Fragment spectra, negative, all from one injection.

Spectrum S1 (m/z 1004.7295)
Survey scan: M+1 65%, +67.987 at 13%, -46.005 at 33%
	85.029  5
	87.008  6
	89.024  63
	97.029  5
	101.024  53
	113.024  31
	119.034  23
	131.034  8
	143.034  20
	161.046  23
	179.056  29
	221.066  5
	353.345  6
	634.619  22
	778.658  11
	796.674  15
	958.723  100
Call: Composition C54H102NO15-; not identified further. Elutes at 797 s. CE 25.

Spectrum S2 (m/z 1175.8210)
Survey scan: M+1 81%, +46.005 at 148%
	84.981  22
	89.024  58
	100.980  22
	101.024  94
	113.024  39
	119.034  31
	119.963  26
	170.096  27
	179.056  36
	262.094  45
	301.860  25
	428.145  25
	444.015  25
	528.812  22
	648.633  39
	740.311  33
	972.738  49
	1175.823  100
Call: [M-H]- of C62H116N2O18; a weak lead is CCCCCCCCCCCCCC=CC(O)C(COC1OC(CO)C(OC2OC(CO)C(O)C(OC3OC(CO)C(O)C(O)C3NC(C)=O)C2O)C(O)C1O)NC(=O)CCCCCCCCCCCCCCCCCCCCCCC or something close to it. Another ion of the same compound would help confirm this. Elutes at 760 s. CE 25.
Annotated peaks: 89.024 = C3H5O3-; 101.024 = C4H5O3-; 113.024 = C5H5O3-; 262.094 = C10H16NO7-; 972.738 = C54H102NO13-; 1175.823 = precursor

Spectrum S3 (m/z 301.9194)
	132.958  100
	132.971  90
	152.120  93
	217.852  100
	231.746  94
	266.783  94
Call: Likely inorganic or metal-containing ion. Elutes at 829 s. CE 25.

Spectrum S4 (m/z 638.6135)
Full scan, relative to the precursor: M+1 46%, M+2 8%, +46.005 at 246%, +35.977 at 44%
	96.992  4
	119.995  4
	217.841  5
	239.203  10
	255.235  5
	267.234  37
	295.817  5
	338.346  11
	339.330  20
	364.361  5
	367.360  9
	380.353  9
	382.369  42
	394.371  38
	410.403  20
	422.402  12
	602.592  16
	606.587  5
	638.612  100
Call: Mass differences fit CH4O to 606.587, 2 H2O to 602.592. Candidate ion formulas, none certain: C40H80NO4-, score 0.57. Under C40H80NO4-: peaks explained: 422.402 C27H52NO2-, 394.371 C25H48NO2-, 382.369 C24H48NO2-, 367.360 C24H47O2-, 267.234 C17H31O2-, 239.203 C15H27O2-. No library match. Elutes at 815 s. CE 25.

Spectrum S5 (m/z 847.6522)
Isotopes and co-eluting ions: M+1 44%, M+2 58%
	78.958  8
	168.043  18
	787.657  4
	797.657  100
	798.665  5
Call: Tentative composition C47H93ClN2O6P-. Elutes at 763 s. CE 25.

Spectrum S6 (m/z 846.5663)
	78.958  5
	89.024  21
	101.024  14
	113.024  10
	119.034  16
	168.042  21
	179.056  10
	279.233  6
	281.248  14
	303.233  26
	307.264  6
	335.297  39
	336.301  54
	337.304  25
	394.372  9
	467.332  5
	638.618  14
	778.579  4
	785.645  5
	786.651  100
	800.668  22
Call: Tentative composition C46H82NNaO9P-. Another ion of the same compound would help confirm this. The spectrum may be mixed. Elutes at 759 s. CE 25.

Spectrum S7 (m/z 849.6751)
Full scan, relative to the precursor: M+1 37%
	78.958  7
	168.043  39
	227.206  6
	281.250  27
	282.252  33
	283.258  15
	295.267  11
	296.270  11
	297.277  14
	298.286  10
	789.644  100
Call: Composition C46H94N2O9P-; not identified further. Elutes at 736 s. CE 25.

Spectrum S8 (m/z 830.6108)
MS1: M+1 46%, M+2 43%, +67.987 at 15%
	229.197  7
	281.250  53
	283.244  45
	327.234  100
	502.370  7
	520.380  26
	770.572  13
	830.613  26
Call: Ion C49H85NO7P-, likely [M-H]- of C49H86NO7P; structure open. Class: Glycerophospholipids. A better scan would help confirm this. Elutes at 803 s. CE 25.
Annotated peaks: 229.197 = C17H25-; 281.250 = C18H33O2-; 283.244 = C21H31-; 327.234 = C22H31O2-; 520.380 = C27H55NO6P-; 830.613 = precursor

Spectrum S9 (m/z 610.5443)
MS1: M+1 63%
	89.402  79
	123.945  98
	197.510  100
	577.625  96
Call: Composition C37H72NO5-; not identified further. A better scan would help confirm this. Some main peaks are unassigned, so the spectrum may be mixed. Elutes at 725 s. CE 25.

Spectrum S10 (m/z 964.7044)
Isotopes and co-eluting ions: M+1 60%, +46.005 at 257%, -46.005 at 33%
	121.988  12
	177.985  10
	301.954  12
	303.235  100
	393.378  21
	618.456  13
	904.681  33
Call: Tentative composition C55H99NO10P-. A better scan would help confirm this. Elutes at 827 s. CE 25.
Annotated peaks: 303.235 = C20H31O2-; 904.681 = C53H95NO8P- loss of C2H4O2

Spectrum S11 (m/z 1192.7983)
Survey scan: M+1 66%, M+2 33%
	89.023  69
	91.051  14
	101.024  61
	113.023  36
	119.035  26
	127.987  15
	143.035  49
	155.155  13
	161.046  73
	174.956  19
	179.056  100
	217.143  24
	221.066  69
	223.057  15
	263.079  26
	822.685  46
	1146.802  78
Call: Ion C62H114NO20-, likely [M+HCOO]- of C61H113NO18; structure open. Class: Sphingolipids. Elutes at 773 s. CE 25.
Annotated peaks: 101.024 = C4H5O3-; 119.035 = C4H7O4-; 143.035 = C6H7O4-; 161.046 = C6H9O5-; 179.056 = C6H11O6-; 263.079 = C10H15O8-; 822.685 = C49H92NO8-
Candidates for C61H113NO18 [M+HCOO]-, with the chance of each: CCCCCCCCCC=CCCC=CC(O)C(COC1OC(CO)C(OC2OC(CO)C(OC3OC(CO)C(O)C(O)C3O)C(O)C2O)C(O)C1O)NC(=O)CCCCCCCCCCCCCCCCCCCCCCCC, p=0.11; none of these, p=0.89

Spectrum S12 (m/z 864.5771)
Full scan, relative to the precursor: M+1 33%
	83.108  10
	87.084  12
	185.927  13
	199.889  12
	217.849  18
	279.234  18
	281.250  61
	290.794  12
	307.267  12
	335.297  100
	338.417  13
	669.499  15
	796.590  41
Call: Likely the lipid PE 40:3 (C45H84NO8P, [M-H+HCOONa]-). Another ion of the same compound would help confirm this. Elutes at 738 s. CE 25.
Annotated peaks: 279.234 = C18H31O2-; 281.250 = C18H33O2-; 335.297 = C22H39O2-; 796.590 = C45H83NO8P- loss of CHNaO2

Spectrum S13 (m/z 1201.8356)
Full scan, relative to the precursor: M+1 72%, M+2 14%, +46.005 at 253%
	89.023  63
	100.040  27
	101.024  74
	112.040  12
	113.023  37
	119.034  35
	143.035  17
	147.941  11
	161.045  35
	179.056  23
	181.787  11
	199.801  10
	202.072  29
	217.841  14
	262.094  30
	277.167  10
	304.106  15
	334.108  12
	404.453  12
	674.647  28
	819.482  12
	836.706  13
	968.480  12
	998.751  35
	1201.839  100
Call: Tentative composition C64H117N2O18-. Elutes at 798 s. CE 25.

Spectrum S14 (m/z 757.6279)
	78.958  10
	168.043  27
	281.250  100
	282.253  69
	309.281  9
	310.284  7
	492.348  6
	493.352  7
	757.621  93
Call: A weak lead: SM 38:1;O2, C43H87N2O6P, [M-H]-. The spectrum may be mixed. Elutes at 735 s. CE 25.
Annotated peaks: 168.043 = C4H11NO4P-; 281.250 = C18H33O2-; 309.281 = C20H37O2-; 492.348 = C25H51NO6P-; 757.621 = precursor

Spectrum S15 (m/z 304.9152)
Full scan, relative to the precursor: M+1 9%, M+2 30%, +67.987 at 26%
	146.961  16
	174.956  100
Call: Likely inorganic or metal-containing ion. Elutes at 816 s. CE 25.

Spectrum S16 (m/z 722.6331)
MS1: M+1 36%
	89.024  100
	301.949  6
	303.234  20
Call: Tentative composition C44H84NO6-. Another ion of the same compound would help confirm this. Elutes at 813 s. CE 25.

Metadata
Species: Homo sapiens
Mass spectrometer: ABI Sciex 6600 TripleTOF
Preparation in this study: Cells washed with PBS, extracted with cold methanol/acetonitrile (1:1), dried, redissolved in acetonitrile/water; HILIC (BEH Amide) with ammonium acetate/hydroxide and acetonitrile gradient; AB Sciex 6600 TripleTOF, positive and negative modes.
Genotype: circLARP2 knockout
Material: Cultured cells
Strain: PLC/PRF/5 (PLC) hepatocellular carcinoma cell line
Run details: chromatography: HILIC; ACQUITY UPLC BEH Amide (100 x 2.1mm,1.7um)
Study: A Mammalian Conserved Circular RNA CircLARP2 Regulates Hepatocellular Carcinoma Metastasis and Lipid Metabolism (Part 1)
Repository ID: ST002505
